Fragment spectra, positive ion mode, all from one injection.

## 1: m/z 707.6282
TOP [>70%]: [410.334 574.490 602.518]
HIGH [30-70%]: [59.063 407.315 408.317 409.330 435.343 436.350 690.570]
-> Composition C43H83N2O5+; not identified further. Another ion of the same compound would help confirm this. Observed at 8.5 min.

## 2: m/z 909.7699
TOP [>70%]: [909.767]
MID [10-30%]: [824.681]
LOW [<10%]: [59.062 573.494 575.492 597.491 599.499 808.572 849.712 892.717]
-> Tentative composition C57H101N2O6+. Another ion of the same compound would help confirm this. (p = 0.53). Observed at 9.8 min.
Peak formulas, by exact mass: 575.492 C39H63N2O+ | 597.491 C39H65O4+ | 824.681 C52H90NO6+ loss of C5H11N | 849.712 C54H93N2O5+ loss of C3H8O | 909.767 precursor

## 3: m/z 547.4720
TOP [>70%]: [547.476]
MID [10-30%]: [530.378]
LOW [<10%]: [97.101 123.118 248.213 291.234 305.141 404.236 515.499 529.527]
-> Small ions: 123.118 C9H15+, 97.101 C7H13+. Formula: undetermined. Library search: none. Observed at 9.0 min.

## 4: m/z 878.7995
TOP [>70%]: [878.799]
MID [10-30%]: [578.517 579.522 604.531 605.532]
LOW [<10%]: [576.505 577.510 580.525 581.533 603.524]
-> Formula: undetermined. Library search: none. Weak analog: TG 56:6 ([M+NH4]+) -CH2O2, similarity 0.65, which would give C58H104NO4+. Observed at 10.4 min.

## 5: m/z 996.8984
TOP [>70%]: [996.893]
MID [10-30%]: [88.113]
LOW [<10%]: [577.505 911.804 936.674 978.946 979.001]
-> Tentative composition C64H118NO6+. (p = 0.72). Observed at 10.5 min.
Peak formulas, by exact mass: 577.505 C36H67NO4+• | 911.804 C59H107O6+ loss of C5H11N | 996.893 precursor

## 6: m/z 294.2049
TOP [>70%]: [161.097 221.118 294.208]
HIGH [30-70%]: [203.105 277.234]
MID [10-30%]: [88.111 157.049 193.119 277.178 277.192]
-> Neutral losses: NH3 to 277.178. Small ions: 88.111 C5H14N+. Formula: undetermined. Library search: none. Observed at 11.3 min.

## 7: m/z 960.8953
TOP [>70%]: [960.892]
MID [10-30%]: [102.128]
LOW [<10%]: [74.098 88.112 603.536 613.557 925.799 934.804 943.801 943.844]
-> Tentative composition C61H118NO6+. (p = 0.83). Observed at 10.6 min.
Peak formulas, by exact mass: 603.536 C39H71O4+ | 960.892 precursor

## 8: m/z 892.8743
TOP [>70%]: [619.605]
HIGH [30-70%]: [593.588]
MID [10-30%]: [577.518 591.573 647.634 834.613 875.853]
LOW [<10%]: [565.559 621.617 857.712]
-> Formula: undetermined. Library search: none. Observed at 11.4 min.

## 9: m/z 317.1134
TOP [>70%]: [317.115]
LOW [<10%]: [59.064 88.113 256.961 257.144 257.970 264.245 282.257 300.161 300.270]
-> Small ions: 88.113 C5H14N+. Formula: undetermined. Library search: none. Observed at 11.6 min.

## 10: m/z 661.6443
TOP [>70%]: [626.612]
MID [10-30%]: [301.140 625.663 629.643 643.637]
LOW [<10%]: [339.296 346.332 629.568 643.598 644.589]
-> Reads as inorganic or metal-containing ion. (p = 0.80). Observed at 9.1 min.

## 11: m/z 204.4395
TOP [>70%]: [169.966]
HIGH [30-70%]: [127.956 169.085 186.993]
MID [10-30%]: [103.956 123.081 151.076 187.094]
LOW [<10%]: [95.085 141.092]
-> Formula: undetermined. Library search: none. Observed at 11.6 min.

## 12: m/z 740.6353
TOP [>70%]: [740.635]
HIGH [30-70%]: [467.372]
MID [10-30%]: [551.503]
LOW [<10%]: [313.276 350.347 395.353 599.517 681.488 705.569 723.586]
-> Tentative composition C44H86NO7+. Observed at 8.4 min.
Peak formulas, by exact mass: 395.353 C25H47O3+ | 467.372 C28H51O5+ | 551.503 C35H67O4+ loss of C9H19NO3 | 740.635 precursor

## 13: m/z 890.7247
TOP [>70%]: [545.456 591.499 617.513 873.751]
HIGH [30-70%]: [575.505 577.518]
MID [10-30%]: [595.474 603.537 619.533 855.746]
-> Composition C57H96NO6+; not identified further. Likely class: Glycerolipids. (p = 0.96). Observed at 9.6 min.
Peak formulas, by exact mass: 545.456 C35H61O4+ | 575.505 C37H67O4+ | 577.518 C37H69O4+ | 591.499 C37H67O5+ | 595.474 C39H63O4+ | 617.513 C39H69O5+

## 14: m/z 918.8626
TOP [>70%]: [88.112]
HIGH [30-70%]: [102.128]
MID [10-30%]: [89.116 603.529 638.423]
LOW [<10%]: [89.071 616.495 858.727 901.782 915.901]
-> Small ions: 102.128 C6H16N+, 89.071 C3H9N2O+, 88.112 C5H14N+. Formula: undetermined. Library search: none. Observed at 10.2 min.

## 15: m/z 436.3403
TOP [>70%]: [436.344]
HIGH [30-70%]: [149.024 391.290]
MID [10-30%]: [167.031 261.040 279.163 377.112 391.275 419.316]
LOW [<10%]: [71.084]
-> Ion C26H46NO4+, likely [M+NH4]+ of C26H42O4; structure open. Observed at 8.4 min.

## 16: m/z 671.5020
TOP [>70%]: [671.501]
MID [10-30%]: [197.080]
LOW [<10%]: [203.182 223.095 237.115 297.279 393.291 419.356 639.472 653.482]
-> Formula: undetermined. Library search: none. Observed at 9.5 min.

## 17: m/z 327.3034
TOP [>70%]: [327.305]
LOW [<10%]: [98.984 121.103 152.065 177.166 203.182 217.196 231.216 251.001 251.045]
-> Formula: undetermined. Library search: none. Observed at 9.5 min.

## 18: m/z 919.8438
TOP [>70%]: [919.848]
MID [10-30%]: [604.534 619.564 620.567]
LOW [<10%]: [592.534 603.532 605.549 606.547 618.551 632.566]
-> Tentative composition C57H111N2O6+. Another ion of the same compound would help confirm this. Observed at 10.8 min.

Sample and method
Organism: Mus musculus
Study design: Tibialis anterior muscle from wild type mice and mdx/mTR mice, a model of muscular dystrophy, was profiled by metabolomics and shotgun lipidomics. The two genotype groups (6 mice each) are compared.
This injection: genotype: wild type; method: positive mode; material: tibialis anterior skeletal muscle
Study: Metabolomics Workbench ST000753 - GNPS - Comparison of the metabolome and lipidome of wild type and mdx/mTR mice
